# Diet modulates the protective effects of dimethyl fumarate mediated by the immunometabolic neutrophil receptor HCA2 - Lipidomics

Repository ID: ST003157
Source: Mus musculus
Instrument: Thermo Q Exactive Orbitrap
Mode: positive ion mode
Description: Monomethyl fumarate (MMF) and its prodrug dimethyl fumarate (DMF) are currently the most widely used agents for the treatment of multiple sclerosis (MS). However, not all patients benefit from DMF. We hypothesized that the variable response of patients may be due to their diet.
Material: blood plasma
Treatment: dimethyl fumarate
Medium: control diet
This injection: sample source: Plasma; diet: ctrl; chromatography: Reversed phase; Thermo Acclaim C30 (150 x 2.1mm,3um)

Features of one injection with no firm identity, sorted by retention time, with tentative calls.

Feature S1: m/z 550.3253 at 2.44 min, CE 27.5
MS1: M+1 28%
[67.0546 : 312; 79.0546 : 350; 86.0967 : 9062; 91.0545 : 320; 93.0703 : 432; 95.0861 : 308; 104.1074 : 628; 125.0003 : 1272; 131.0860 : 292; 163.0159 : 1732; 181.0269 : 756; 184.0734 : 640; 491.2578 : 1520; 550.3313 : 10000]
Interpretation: Best ion formula, uncertain: C30H49NO6P+.
Fragment ions: 86.0967 C5H12N+ | 93.0703 C7H9+ | 104.1074 C5H14NO+ | 125.0003 C2H6O4P+ | 163.0159 C5H8O4P+ | 181.0269 C5H10O5P+ | 184.0734 C5H15NO4P+ | 491.2578 C27H40O6P+ (C3H9N lost) | 550.3313 C30H49NO6P+ precursor
Candidates for C30H49NO6P [M]+, with the chance of each: CCC=CCC=CCC=CCC=CCC=CCC=CCCC(=O)OCC1COP(=O)(OCC[N+](C)(C)C)O1 (in silico) 0.09 | something else 0.91

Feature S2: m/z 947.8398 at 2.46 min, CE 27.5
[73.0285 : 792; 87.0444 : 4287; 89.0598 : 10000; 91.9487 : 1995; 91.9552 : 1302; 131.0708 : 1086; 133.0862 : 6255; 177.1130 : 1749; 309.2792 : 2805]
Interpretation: By mass alone: 89.0598 C4H9O2+, 87.0444 C4H7O2+, 73.0285 C3H5O2+. Commonly read as 89.0598 (polyethylene glycol unit), though other structures fit. Formula: undetermined. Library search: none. The spectrum may be mixed.

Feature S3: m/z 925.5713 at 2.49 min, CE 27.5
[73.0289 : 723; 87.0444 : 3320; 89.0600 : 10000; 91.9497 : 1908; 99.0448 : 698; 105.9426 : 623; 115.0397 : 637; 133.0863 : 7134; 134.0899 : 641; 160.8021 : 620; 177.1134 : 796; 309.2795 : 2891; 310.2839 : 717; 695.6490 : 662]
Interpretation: By mass alone: 115.0397 C5H7O3+, 89.0600 C4H9O2+, 87.0444 C4H7O2+, 73.0289 C3H5O2+. Commonly read as 89.0600 (polyethylene glycol unit), though other structures fit. Formula: undetermined. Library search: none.

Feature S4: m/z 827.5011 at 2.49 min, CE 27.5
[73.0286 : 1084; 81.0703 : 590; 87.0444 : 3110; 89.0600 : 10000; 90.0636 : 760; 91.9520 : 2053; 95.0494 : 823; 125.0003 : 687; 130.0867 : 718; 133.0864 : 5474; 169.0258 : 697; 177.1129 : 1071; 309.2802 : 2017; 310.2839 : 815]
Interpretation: By mass alone: 89.0600 C4H9O2+, 87.0444 C4H7O2+, 81.0703 C6H9+, 73.0286 C3H5O2+. Commonly read as 89.0600 (polyethylene glycol unit), though other structures fit. Formula: undetermined. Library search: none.

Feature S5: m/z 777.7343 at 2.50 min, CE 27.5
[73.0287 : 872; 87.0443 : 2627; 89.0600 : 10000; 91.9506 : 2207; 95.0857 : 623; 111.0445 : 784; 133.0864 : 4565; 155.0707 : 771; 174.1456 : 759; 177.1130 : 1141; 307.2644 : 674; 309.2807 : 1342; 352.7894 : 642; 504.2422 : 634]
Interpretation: By mass alone: 95.0857 C7H11+, 89.0600 C4H9O2+, 87.0443 C4H7O2+, 73.0287 C3H5O2+. Commonly read as 89.0600 (polyethylene glycol unit), though other structures fit. Formula: undetermined. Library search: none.

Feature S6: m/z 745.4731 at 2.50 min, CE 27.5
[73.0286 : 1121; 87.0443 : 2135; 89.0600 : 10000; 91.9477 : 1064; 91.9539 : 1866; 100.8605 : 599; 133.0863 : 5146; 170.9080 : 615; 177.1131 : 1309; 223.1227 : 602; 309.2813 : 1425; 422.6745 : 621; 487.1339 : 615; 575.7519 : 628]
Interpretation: By mass alone: 89.0600 C4H9O2+, 87.0443 C4H7O2+, 73.0286 C3H5O2+. Commonly read as 89.0600 (polyethylene glycol unit), though other structures fit. Ranked ion formulas (unconfirmed): C39H69O13+ 0.27. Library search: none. The spectrum may be mixed.

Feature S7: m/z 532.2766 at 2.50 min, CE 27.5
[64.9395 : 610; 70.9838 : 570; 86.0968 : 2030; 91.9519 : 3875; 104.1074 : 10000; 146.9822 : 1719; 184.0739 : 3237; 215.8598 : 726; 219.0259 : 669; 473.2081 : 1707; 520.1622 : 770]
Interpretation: By mass alone: 104.1074 C5H14NO+, 86.0968 C5H12N+. Commonly read as 104.1074 (choline), though other structures fit. Formula: undetermined. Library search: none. The spectrum may be mixed.

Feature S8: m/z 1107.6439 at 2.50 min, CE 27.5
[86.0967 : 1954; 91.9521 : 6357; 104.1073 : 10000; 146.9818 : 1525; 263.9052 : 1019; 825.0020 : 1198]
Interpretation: By mass alone: 104.1073 C5H14NO+, 86.0967 C5H12N+. Commonly read as 104.1073 (choline), 86.0967 (leucine or isoleucine immonium), though other structures fit. Formula: undetermined. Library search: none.

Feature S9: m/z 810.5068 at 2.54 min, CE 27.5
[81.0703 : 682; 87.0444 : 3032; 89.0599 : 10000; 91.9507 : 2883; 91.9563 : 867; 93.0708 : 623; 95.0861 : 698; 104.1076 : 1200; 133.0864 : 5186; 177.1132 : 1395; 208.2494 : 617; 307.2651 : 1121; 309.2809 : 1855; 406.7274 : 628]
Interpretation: By mass alone: 104.1076 C5H14NO+, 95.0861 C7H11+, 93.0708 C7H9+, 89.0599 C4H9O2+, 87.0444 C4H7O2+, 81.0703 C6H9+. Commonly read as 89.0599 (polyethylene glycol unit), though other structures fit. Formula: undetermined. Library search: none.

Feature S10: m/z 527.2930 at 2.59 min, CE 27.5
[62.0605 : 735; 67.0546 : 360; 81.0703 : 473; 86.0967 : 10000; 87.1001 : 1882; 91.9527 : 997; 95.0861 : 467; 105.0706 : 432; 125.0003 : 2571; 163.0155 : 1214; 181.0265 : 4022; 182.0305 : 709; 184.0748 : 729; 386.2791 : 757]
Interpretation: By mass alone: 86.0967 C5H12N+, 62.0605 C2H8NO+. Formula: undetermined. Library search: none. The spectrum may be mixed.

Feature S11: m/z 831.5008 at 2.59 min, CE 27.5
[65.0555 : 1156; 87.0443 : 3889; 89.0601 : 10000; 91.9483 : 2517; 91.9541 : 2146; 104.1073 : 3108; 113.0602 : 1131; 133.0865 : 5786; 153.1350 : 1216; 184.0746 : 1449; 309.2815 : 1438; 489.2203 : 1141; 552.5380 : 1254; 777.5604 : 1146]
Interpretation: By mass alone: 104.1073 C5H14NO+, 89.0601 C4H9O2+, 87.0443 C4H7O2+. Commonly read as 104.1073 (choline), 89.0601 (polyethylene glycol unit), though other structures fit. Formula: undetermined. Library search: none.

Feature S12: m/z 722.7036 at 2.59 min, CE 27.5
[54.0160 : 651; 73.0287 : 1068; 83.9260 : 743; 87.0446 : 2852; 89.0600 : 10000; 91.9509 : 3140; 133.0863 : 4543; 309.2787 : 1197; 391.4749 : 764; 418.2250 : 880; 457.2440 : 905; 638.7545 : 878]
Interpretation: By mass alone: 89.0600 C4H9O2+, 87.0446 C4H7O2+, 73.0287 C3H5O2+. Commonly read as 89.0600 (polyethylene glycol unit), though other structures fit. Formula: undetermined. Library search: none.

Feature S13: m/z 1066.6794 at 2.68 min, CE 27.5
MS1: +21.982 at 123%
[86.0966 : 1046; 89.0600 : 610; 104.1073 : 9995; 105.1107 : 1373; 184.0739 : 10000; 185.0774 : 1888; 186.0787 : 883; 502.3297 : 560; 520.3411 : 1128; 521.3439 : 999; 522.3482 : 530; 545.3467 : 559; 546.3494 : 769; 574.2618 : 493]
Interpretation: By mass alone: 104.1073 C5H14NO+, 89.0600 C4H9O2+, 86.0966 C5H12N+. Commonly read as 104.1073 (choline), though other structures fit. Formula: undetermined. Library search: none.

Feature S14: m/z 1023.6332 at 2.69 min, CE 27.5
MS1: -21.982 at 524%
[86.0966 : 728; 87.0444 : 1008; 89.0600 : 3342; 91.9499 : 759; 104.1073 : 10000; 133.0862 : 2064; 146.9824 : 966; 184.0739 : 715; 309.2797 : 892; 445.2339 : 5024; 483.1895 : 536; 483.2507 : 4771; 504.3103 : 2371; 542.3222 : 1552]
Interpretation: By mass alone: 104.1073 C5H14NO+, 89.0600 C4H9O2+, 87.0444 C4H7O2+, 86.0966 C5H12N+. Commonly read as 104.1073 (choline), 89.0600 (polyethylene glycol unit), though other structures fit. Formula: undetermined. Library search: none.

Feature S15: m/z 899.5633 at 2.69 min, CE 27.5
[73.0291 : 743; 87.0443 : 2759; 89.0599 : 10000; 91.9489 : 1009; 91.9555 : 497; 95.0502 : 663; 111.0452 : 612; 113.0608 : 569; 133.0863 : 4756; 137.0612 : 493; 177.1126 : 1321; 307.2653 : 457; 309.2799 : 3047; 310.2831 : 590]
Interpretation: By mass alone: 113.0608 C6H9O2+, 111.0452 C6H7O2+, 95.0502 C6H7O+, 89.0599 C4H9O2+, 87.0443 C4H7O2+, 73.0291 C3H5O2+. Commonly read as 89.0599 (polyethylene glycol unit), though other structures fit. Formula: undetermined. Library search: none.

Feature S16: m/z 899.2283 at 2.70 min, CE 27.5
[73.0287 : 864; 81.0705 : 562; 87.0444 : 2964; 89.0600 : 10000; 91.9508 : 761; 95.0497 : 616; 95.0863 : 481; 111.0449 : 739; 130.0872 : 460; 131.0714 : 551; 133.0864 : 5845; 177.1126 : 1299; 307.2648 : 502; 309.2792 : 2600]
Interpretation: By mass alone: 131.0714 C6H11O3+, 111.0449 C6H7O2+, 89.0600 C4H9O2+, 87.0444 C4H7O2+, 81.0705 C6H9+, 73.0287 C3H5O2+. Commonly read as 89.0600 (polyethylene glycol unit), though other structures fit. Formula: undetermined. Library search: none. The spectrum may be mixed.

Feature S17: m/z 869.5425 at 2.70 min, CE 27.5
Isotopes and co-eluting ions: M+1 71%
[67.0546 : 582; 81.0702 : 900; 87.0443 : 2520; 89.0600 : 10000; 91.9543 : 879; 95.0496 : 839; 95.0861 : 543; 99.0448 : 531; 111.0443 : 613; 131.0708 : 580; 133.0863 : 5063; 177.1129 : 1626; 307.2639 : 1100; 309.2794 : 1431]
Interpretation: By mass alone: 95.0861 C7H11+, 89.0600 C4H9O2+, 87.0443 C4H7O2+, 81.0702 C6H9+, 67.0546 C5H7+. Commonly read as 89.0600 (polyethylene glycol unit), though other structures fit. Formula: undetermined. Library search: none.

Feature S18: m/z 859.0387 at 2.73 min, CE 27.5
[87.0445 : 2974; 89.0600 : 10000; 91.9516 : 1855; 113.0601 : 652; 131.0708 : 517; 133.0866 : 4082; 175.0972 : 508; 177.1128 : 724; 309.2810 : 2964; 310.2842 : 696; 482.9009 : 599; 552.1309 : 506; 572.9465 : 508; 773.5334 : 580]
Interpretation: By mass alone: 89.0600 C4H9O2+, 87.0445 C4H7O2+. Commonly read as 89.0600 (polyethylene glycol unit), though other structures fit. Formula: undetermined. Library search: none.

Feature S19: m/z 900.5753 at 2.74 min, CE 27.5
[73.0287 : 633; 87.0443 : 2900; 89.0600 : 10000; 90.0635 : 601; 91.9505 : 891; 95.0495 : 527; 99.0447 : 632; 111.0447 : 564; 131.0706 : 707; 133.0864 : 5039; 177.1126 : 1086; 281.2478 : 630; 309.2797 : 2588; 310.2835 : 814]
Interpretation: By mass alone: 89.0600 C4H9O2+, 87.0443 C4H7O2+, 73.0287 C3H5O2+. Commonly read as 89.0600 (polyethylene glycol unit), though other structures fit. Formula: undetermined. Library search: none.

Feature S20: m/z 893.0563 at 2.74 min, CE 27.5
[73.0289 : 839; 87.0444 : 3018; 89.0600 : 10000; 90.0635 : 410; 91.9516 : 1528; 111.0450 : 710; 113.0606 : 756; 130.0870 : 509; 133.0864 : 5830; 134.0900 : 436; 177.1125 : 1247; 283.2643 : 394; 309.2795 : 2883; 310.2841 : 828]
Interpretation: By mass alone: 113.0606 C6H9O2+, 111.0450 C6H7O2+, 89.0600 C4H9O2+, 87.0444 C4H7O2+, 73.0289 C3H5O2+. Commonly read as 89.0600 (polyethylene glycol unit), though other structures fit. Formula: undetermined. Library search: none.

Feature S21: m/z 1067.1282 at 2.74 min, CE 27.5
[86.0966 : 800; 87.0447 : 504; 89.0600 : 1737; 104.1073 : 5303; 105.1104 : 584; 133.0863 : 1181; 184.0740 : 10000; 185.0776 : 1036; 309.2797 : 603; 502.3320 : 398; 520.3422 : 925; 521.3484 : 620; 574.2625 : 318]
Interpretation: By mass alone: 104.1073 C5H14NO+, 89.0600 C4H9O2+, 87.0447 C4H7O2+, 86.0966 C5H12N+. Commonly read as 104.1073 (choline), 89.0600 (polyethylene glycol unit), though other structures fit. Formula: undetermined. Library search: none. The spectrum may be mixed.

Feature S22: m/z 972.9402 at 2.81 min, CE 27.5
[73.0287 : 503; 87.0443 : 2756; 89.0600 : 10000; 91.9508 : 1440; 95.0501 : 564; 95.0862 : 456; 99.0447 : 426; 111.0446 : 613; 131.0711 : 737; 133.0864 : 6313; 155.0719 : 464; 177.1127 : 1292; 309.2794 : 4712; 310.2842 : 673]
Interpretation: By mass alone: 95.0501 C6H7O+, 89.0600 C4H9O2+, 87.0443 C4H7O2+, 73.0287 C3H5O2+. Commonly read as 89.0600 (polyethylene glycol unit), though other structures fit. Formula: undetermined. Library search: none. The spectrum may be mixed.

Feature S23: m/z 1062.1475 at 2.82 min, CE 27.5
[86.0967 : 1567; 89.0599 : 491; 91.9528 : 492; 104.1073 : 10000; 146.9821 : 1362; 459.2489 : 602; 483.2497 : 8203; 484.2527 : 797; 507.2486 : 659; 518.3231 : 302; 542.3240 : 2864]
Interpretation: By mass alone: 104.1073 C5H14NO+, 86.0967 C5H12N+. Commonly read as 104.1073 (choline), 86.0967 (leucine or isoleucine immonium), though other structures fit. Formula: undetermined. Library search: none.

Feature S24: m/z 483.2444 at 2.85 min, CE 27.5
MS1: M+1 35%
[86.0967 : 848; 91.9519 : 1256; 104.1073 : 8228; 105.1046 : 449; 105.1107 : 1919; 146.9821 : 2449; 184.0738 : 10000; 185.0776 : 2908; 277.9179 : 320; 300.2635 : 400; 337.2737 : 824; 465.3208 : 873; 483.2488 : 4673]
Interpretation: By mass alone: 104.1073 C5H14NO+, 86.0967 C5H12N+. Commonly read as 104.1073 (choline), though other structures fit. Formula: undetermined. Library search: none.

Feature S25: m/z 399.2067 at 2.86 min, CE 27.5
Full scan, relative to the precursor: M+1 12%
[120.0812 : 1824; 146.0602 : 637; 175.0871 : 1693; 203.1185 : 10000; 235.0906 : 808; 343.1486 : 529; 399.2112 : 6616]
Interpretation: By mass alone: 120.0812 C8H10N+. Commonly read as 120.0812 (phenylalanine immonium), though other structures fit. Ranked ion formulas (unconfirmed): C18H31N4O4S+ 0.09. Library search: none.

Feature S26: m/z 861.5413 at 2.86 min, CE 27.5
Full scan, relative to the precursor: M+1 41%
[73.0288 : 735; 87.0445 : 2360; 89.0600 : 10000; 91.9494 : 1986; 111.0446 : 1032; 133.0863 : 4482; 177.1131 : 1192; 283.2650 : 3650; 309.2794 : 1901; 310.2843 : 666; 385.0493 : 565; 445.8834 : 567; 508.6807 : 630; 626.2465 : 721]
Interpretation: By mass alone: 89.0600 C4H9O2+, 87.0445 C4H7O2+, 73.0288 C3H5O2+. Commonly read as 89.0600 (polyethylene glycol unit), though other structures fit. Formula: undetermined. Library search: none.

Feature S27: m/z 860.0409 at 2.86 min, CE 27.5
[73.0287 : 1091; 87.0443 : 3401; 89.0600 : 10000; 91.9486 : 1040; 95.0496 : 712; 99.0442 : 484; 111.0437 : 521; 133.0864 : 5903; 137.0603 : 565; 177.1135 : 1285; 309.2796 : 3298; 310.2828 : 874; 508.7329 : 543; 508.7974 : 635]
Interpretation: By mass alone: 89.0600 C4H9O2+, 87.0443 C4H7O2+, 73.0287 C3H5O2+. Commonly read as 89.0600 (polyethylene glycol unit), though other structures fit. Formula: undetermined. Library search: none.

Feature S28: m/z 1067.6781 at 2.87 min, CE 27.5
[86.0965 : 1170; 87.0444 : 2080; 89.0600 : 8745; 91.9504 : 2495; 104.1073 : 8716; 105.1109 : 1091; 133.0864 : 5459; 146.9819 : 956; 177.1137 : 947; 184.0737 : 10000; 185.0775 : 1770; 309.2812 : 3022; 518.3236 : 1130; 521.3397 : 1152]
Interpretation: By mass alone: 104.1073 C5H14NO+, 89.0600 C4H9O2+, 87.0444 C4H7O2+, 86.0965 C5H12N+. Commonly read as 104.1073 (choline), 89.0600 (polyethylene glycol unit), though other structures fit. Formula: undetermined. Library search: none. The spectrum may be mixed.

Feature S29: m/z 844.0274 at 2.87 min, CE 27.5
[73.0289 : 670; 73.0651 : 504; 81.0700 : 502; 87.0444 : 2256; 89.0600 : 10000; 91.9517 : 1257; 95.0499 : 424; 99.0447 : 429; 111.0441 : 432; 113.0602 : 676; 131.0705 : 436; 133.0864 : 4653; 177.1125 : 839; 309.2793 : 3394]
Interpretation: By mass alone: 89.0600 C4H9O2+, 87.0444 C4H7O2+, 81.0700 C6H9+, 73.0289 C3H5O2+. Commonly read as 89.0600 (polyethylene glycol unit), though other structures fit. Formula: undetermined. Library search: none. The spectrum may be mixed.
